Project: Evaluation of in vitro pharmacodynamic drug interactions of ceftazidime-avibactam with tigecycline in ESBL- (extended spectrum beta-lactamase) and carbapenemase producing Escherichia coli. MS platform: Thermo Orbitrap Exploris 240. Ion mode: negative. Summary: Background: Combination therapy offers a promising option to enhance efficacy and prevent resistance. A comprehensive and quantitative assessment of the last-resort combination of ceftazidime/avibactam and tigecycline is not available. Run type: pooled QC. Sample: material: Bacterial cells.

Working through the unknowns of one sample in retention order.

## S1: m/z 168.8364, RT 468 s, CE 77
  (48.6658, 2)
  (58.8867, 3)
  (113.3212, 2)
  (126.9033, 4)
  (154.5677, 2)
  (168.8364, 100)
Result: Reads as inorganic or metal-containing ion. A better scan would help confirm this. (p = 0.78)

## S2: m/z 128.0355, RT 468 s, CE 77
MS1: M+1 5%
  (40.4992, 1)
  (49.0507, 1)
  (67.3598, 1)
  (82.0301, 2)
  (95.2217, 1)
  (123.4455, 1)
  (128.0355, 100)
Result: Ion formula C5H6NO3-; adduct and structure open. A better scan would help confirm this.

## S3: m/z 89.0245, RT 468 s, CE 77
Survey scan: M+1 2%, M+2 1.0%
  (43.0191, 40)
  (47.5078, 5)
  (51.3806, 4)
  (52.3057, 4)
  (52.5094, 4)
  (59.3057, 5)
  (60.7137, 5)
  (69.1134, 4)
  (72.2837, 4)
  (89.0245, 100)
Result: Ion formula C3H5O3-; adduct and structure open. A better scan would help confirm this. (p = 0.98).
Fragment ions: 43.0191 = C2H3O- loss of CH2O2; 89.0245 = C3H5O3- precursor

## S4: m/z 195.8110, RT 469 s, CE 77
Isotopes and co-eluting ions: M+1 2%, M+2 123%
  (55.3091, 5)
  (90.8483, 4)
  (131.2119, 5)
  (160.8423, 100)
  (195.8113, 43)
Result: Reads as inorganic or metal-containing ion. A better scan would help confirm this. (p = 0.78)

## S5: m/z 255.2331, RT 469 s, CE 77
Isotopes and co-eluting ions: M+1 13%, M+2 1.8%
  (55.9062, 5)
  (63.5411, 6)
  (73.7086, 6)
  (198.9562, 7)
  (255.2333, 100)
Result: Ion formula C16H31O2-; adduct and structure open. A better scan would help confirm this.

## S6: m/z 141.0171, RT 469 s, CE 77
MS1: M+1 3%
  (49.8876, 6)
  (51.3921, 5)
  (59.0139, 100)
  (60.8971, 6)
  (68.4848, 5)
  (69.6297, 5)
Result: Tentative composition C4H6NaO4-. Another ion of the same compound would help confirm this. (p = 0.82).
Fragment ions: 59.0139 = C2H3O2- loss of C2H3NaO2

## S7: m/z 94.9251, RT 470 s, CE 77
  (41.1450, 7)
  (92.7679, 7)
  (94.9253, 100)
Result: Reads as inorganic or metal-containing ion. A better scan would help confirm this. (p = 0.78)

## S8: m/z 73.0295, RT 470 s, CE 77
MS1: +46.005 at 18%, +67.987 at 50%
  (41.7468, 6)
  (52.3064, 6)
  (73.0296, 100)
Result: Ion formula C3H5O2-; adduct and structure open. A better scan would help confirm this.

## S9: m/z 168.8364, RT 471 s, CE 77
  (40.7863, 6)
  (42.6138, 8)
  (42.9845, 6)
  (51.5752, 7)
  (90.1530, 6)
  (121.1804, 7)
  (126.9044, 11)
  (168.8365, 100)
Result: Reads as inorganic or metal-containing ion. A better scan would help confirm this. (p = 0.77)

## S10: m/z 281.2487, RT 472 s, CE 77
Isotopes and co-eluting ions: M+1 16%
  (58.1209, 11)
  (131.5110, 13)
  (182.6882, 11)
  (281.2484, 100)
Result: Ion formula C18H33O2-; adduct and structure open. A better scan would help confirm this.

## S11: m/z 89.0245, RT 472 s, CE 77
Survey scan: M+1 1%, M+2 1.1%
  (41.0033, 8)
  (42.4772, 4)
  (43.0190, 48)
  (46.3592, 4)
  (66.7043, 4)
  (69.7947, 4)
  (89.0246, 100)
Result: Ion formula C3H5O3-; adduct and structure open. (p = 1.00).
Fragment ions: 41.0033 = C2HO- loss of CH4O2; 43.0190 = C2H3O- loss of CH2O2; 89.0246 = C3H5O3- precursor

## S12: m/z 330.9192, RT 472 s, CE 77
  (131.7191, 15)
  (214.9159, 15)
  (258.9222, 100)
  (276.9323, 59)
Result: Reads as inorganic or metal-containing ion. (p = 0.80)

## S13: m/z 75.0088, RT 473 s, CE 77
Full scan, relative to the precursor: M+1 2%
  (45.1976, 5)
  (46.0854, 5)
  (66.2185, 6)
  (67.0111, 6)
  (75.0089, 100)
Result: Ion formula C2H3O3-; adduct and structure open. A better scan would help confirm this.

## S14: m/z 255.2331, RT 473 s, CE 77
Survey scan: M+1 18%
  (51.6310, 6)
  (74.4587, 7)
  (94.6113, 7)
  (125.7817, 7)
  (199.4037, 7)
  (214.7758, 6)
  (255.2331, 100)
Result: Ion formula C16H31O2-; adduct and structure open. A better scan would help confirm this.

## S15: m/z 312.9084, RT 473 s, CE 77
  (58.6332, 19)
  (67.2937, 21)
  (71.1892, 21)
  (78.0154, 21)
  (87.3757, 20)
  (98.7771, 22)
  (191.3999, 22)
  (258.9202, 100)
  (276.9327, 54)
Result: Reads as inorganic or metal-containing ion. A better scan would help confirm this. (p = 0.78)
